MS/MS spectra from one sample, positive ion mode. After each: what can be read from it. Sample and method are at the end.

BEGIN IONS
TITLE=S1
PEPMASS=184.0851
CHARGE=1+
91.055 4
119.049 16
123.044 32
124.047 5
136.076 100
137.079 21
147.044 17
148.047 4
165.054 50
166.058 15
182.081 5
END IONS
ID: Low-mass fragments fit 136.076 C8H10NO+, 123.044 C7H7O2+. Commonly read as 136.076 (tyrosine immonium), though other structures fit. No confident formula. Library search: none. tR 452 s. CE 30.

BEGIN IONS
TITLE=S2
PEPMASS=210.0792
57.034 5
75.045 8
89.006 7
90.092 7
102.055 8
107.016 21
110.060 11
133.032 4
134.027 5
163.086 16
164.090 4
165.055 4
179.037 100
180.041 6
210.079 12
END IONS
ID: [M+H]+ of C7H15NO4S; best candidate, uncertain: CNC(CSCC(O)CO)C(=O)O. Likely class: Carboxylic acids and derivatives. (p = 0.53). tR 466 s. CE 30.
Peaks:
210.079 C7H16NO4S+ precursor
179.037 C6H11O4S+
134.027 C4H8NO2S+
110.060 C6H8NO+
107.016 C3H7O2S+
102.055 C4H8NO2+
90.092 C4H12NO+
89.006 C3H5OS+
75.045 C3H7O2+
57.034 C3H5O+
Candidates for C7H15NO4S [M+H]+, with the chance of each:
CNC(CSCC(O)CO)C(=O)O 0.53
not listed 0.47

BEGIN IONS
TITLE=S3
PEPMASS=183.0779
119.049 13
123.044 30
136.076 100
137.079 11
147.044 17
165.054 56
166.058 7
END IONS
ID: Low-mass fragments fit 136.076 C8H10NO+, 123.044 C7H7O2+. Commonly read as 136.076 (tyrosine immonium), though other structures fit. No confident formula. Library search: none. The spectrum may be mixed. tR 462 s. CE 30.

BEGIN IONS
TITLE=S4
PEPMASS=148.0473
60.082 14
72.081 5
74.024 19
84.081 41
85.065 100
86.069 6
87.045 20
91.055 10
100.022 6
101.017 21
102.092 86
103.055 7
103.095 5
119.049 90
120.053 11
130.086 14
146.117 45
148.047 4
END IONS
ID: Low-mass fragments fit 74.024 C2H4NO2+. No confident formula. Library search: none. The spectrum may be mixed. tR 457 s. CE 30.

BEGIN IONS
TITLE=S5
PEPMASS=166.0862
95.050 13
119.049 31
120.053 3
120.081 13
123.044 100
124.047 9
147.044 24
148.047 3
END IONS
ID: Best ion formula, uncertain: C9H12NO2+. The call may need more than this one scan. (p = 0.70) The spectrum may be mixed. tR 452 s. CE 30.
Peaks:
123.044 C7H7O2+
120.081 C8H10N+
119.049 C8H7O+
95.050 C6H7O+
Candidates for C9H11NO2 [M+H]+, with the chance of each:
Phenylalanine, NC(Cc1ccccc1)C(=O)O 0.41
not listed 0.59

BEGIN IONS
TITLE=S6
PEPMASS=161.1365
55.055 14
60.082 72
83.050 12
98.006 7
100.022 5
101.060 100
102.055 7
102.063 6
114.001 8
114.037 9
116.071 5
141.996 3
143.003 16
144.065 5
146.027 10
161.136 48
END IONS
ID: The ion is C8H18NO2+. What was isolated is the M+1 isotope of that ion. (p = 0.98). tR 462 s. CE 30.

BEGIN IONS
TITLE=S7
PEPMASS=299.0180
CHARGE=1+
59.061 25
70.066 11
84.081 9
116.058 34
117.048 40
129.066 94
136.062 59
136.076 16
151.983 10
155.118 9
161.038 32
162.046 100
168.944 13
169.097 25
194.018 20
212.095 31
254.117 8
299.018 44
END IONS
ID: Low-mass fragments fit 136.062 C5H6N5+, 129.066 C5H9N2O2+, 84.081 C5H10N+, 70.066 C4H8N+. Commonly read as 136.062 (protonated adenine), though other structures fit. No confident formula. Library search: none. tR 460 s. CE 30.

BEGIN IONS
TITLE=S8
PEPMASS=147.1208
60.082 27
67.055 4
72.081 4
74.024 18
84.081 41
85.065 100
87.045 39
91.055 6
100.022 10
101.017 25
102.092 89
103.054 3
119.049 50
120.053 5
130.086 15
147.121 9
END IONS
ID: The ion is C7H16NO2+. What was isolated is the M+1 isotope of that ion. (p = 0.95) The spectrum may be mixed. tR 466 s. CE 30.

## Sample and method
Sample origin: Mus musculus gut microbiota
Mass spectrometer: Thermo Q Exactive Orbitrap
Sample metadata: dose: 4 g/L; time: 24 h; treatment: 13C-cellulose; method: HILIC positive mode; material: culture medium of fecal microbiota; matrix: Media
Title: Analysis of metabolites in gut microbioal culture media and microbial cells
